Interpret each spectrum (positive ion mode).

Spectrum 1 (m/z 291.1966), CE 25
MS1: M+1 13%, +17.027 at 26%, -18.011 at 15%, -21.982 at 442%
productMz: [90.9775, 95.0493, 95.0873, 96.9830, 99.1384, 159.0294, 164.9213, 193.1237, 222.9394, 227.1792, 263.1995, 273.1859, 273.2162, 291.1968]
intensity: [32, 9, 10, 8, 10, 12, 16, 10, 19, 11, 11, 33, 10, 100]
Tentative composition C18H27O3+. Observed at 19 s.

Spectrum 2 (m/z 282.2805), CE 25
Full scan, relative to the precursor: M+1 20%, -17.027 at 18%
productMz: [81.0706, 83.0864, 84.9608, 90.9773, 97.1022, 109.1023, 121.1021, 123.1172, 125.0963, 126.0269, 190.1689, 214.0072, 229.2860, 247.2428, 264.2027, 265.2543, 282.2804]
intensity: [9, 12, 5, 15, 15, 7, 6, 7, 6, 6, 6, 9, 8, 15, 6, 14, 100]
The ion is C18H36NO+. This scan alone may not settle the call. Confidence 0.98. Observed at 23 s.
Peaks:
81.0706: C6H9+
83.0864: C6H11+ loss of C12H25NO
97.1022: C7H13+ loss of C11H23NO
109.1023: C8H13+ loss of C10H23NO
121.1021: C9H13+ loss of C9H23NO
123.1172: C9H15+ loss of C9H21NO
125.0963: C8H13O+ loss of C10H23N
265.2543: C18H33O+ loss of NH3
282.2804: C18H36NO+ precursor

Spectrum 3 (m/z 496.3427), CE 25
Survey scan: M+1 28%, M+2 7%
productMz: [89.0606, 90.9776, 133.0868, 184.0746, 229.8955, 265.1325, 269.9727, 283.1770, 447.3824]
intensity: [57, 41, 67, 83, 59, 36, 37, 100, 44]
The ion is C24H51NO7P+. This scan alone may not settle the call. Observed at 38 s.

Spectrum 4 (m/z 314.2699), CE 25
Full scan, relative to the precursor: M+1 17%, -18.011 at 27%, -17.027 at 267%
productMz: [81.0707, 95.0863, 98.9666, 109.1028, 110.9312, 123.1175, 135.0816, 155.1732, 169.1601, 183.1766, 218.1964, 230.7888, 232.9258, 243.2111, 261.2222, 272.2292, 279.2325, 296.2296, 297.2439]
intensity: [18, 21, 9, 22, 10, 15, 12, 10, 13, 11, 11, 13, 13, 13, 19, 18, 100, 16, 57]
The ion is C18H36NO3+. Another ion of the same compound would help confirm this. Observed at 46 s.

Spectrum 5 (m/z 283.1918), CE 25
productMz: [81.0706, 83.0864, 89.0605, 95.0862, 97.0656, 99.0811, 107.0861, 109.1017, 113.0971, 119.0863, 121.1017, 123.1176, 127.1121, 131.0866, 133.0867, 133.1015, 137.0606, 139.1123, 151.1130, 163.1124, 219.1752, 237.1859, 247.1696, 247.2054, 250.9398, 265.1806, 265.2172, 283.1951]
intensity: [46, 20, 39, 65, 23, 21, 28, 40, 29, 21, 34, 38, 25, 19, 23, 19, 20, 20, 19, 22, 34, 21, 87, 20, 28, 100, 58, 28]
C16H27O4+; most likely C16H26O4 as [M+H]+. No structure assigned. Confidence 0.84. The spectrum may be mixed. Observed at 46 s.
Peaks:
81.0706: C6H9+
83.0864: C6H11+
95.0862: C7H11+ loss of C9H16O4
97.0656: C6H9O+ loss of C10H18O3
99.0811: C6H11O+ loss of C10H16O3
107.0861: C8H11+ loss of C8H16O4
109.1017: C8H13+ loss of C8H14O4
113.0971: C7H13O+ loss of C9H14O3
119.0863: C9H11+ loss of C7H16O4
121.1017: C9H13+ loss of C7H14O4
123.1176: C9H15+ loss of C7H12O4
127.1121: C8H15O+ loss of C8H12O3
131.0866: C10H11+ loss of C6H16O4
133.1015: C10H13+ loss of C6H14O4
137.0606: C8H9O2+ loss of C8H18O2
139.1123: C9H15O+ loss of C7H12O3
151.1130: C10H15O+ loss of C6H12O3
163.1124: C11H15O+ loss of C5H12O3
237.1859: C15H25O2+ loss of CH2O2
283.1951: C16H27O4+ precursor

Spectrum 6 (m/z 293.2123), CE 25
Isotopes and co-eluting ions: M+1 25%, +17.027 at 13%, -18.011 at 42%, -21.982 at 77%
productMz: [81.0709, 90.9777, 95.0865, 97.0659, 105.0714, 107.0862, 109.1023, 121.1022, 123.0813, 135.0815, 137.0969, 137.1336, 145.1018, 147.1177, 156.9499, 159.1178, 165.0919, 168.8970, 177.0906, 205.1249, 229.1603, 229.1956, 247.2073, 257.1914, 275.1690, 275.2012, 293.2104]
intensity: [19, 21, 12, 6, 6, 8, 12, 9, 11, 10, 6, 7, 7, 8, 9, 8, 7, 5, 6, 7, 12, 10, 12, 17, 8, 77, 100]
Neutral losses: 2 H2O to 257.1914, CH2O2 to 247.2073. Low-mass fragments fit 159.1178 C12H15+, 147.1177 C11H15+, 145.1018 C11H13+, 137.1336 C10H17+, 135.0815 C9H11O+, 123.0813 C8H11O+, 121.1022 C9H13+, 109.1023 C8H13+, 107.0862 C8H11+, 105.0714 C8H9+, 97.0659 C6H9O+, 95.0865 C7H11+, 81.0709 C6H9+. Observed at 48 s.

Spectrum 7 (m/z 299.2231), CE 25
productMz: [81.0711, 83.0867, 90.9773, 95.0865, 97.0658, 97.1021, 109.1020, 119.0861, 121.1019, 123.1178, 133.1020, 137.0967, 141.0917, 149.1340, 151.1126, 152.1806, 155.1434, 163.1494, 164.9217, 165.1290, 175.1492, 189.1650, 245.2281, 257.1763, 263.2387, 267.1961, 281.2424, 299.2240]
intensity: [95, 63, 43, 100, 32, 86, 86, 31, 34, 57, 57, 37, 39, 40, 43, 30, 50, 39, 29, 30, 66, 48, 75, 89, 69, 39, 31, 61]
Tentative composition C17H31O4+. Confidence 0.54. The spectrum may be mixed. Observed at 52 s.
Peaks:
81.0711: C6H9+
83.0867: C6H11+
95.0865: C7H11+
97.0658: C6H9O+
97.1021: C7H13+
109.1020: C8H13+ loss of C9H18O4
119.0861: C9H11+ loss of C8H20O4
121.1019: C9H13+ loss of C8H18O4
123.1178: C9H15+ loss of C8H16O4
133.1020: C10H13+ loss of C7H18O4
137.0967: C9H13O+ loss of C8H18O3
141.0917: C8H13O2+ loss of C9H18O2
149.1340: C11H17+ loss of C6H14O4
151.1126: C10H15O+ loss of C7H16O3
155.1434: C10H19O+ loss of C7H12O3
163.1494: C12H19+ loss of C5H12O4
165.1290: C11H17O+ loss of C6H14O3
189.1650: C14H21+ loss of C3H10O4
257.1763: C14H25O4+ loss of C3H6
299.2240: C17H31O4+ precursor

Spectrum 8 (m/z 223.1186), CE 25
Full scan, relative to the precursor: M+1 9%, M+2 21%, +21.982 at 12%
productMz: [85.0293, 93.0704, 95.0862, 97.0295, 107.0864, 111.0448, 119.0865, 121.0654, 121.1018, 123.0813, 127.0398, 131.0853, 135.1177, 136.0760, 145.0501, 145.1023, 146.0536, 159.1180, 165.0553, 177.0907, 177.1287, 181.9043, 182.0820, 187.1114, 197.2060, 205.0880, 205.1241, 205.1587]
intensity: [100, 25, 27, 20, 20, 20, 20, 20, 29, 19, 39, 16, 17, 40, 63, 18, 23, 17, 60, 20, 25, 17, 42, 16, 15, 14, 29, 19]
Tentative composition C9H19O6+. Observed at 54 s.

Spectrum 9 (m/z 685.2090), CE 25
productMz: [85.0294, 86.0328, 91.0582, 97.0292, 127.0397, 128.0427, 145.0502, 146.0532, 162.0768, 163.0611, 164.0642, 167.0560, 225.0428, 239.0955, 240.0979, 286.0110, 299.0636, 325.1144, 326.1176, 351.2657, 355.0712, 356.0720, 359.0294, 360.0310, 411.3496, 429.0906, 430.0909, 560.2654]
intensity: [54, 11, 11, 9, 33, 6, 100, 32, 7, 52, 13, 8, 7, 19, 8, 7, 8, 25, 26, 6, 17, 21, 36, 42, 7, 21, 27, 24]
Low-mass fragments fit 97.0292 C5H5O2+, 85.0294 C4H5O2+. The spectrum may be mixed. Observed at 54 s.

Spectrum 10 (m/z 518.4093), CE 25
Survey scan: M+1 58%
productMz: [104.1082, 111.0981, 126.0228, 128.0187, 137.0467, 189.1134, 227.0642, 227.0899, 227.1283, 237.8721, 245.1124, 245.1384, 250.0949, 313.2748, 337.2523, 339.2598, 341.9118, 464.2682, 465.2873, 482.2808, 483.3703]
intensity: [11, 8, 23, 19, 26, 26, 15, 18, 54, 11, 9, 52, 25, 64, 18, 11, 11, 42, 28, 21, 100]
The ion is C28H56NO7+. This scan alone may not settle the call. Observed at 55 s.

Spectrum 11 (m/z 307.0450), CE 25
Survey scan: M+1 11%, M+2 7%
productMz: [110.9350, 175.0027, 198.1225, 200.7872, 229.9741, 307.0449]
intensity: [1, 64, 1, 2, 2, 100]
[M+K]+ of C10H12N4O5, probably Inosine, O=c1nc[nH]c2c1ncn2C1OC(CO)C(O)C1O. Another ion of the same compound would help confirm this. Confidence 0.82. Observed at 57 s.
Peaks:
175.0027: C5H4KN4O+ loss of C5H8O4
307.0449: C10H12KN4O5+ precursor

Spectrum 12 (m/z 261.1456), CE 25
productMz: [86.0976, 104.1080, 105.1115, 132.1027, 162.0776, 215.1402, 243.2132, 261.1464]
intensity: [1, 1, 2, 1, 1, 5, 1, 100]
Neutral losses: CH2O2 to 215.1402, C5H7NO3 to 132.1027. Low-mass fragments fit 162.0776 C6H12NO4+, 104.1080 C5H14NO+, 86.0976 C5H12N+. Often a marker: 104.1080 (choline), 86.0976 (leucine or isoleucine immonium); isomers are possible. Observed at 58 s.

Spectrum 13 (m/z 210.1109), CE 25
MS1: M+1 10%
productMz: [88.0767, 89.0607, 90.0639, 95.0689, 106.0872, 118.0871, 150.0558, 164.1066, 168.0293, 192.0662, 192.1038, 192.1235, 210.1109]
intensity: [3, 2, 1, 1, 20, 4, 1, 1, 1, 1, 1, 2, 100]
Low-mass fragments fit 118.0871 C5H12NO2+, 106.0872 C4H12NO2+, 89.0607 C4H9O2+, 88.0767 C4H10NO+. Ranked ion formulas (unconfirmed): C9H17NNaO3+ (60% of fragment height). Observed at 59 s.

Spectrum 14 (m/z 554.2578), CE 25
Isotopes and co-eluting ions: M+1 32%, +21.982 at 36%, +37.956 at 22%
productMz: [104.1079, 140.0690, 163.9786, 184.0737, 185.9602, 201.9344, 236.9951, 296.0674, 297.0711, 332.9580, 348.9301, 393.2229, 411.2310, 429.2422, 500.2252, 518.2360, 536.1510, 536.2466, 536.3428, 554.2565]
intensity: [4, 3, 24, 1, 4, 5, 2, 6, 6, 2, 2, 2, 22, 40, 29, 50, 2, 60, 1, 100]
Likely Taurocholic acid, CC(CCC(=O)NCCS(=O)(=O)O)C1CCC2C3C(O)CC4CC(O)CCC4(C)C3CC(O)C12C or a close isomer (C26H45NO7S, [M+K]+). Another ion of the same compound would help confirm this. Confidence 0.87. Observed at 60 s.
Peaks:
104.1079: C5H14NO+
163.9786: C2H7KNO3S+
297.0711: C19H14KO+
429.2422: C24H38KO4+ loss of C2H7NO3S
518.2360: C26H41KNO5S+ loss of 2 H2O
536.2466: C26H43KNO6S+ loss of H2O
554.2565: C26H45KNO7S+ precursor

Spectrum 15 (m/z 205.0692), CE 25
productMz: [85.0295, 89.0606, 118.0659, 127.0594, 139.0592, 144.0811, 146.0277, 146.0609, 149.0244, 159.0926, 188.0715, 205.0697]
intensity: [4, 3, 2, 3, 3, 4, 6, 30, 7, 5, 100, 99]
Tentative composition C6H14NaO6+. Much of the strong signal is not assigned to this ion. Observed at 60 s.

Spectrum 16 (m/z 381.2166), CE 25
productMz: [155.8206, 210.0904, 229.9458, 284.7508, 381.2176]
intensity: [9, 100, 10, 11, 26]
Tentative composition C21H30N2NaO3+. Another ion of the same compound would help confirm this. Confidence 0.74. The spectrum may be mixed. Observed at 61 s.
Peaks:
210.0904: C12H13NNaO+ loss of C9H17NO2
381.2176: C21H30N2NaO3+ precursor

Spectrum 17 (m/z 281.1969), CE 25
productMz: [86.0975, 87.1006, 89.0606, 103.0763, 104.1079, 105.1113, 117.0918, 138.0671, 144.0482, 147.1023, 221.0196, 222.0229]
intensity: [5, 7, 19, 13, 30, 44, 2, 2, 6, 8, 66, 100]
Tentative composition C13H29O6+. This scan alone may not settle the call. Much of the strong signal is not assigned to this ion. The spectrum may be mixed. Observed at 61 s.

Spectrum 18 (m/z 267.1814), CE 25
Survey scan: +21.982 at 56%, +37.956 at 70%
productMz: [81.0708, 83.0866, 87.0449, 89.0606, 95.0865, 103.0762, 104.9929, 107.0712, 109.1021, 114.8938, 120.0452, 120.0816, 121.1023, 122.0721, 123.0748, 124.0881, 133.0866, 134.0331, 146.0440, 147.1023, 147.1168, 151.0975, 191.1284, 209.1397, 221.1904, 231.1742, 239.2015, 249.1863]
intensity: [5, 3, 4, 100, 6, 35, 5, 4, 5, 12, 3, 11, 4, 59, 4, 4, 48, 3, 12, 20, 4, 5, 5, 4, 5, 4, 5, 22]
Low-mass fragments fit 122.0721 C6H8N3+, 120.0816 C8H10N+, 103.0762 C5H11O2+, 89.0606 C4H9O2+. Often a marker: 89.0606 (polyethylene glycol unit); isomers are possible. Observed at 61 s.

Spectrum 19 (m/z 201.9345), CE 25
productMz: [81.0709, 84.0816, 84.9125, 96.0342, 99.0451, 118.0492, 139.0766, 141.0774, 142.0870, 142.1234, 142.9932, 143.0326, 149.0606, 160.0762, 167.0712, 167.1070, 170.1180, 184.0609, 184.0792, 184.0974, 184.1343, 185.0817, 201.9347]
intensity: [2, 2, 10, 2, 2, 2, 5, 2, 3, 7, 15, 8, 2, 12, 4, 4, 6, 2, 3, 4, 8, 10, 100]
Not annotated. Observed at 61 s.

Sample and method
Species: Mus musculus
MS platform: Thermo Q Exactive Plus Orbitrap
Genotype: LBP overexpression knock-in (LBP KI/KI)
Treatment: high-fat diet
Method: positive mode, reversed phase C18
Material: liver
Time: 16 weeks
Sample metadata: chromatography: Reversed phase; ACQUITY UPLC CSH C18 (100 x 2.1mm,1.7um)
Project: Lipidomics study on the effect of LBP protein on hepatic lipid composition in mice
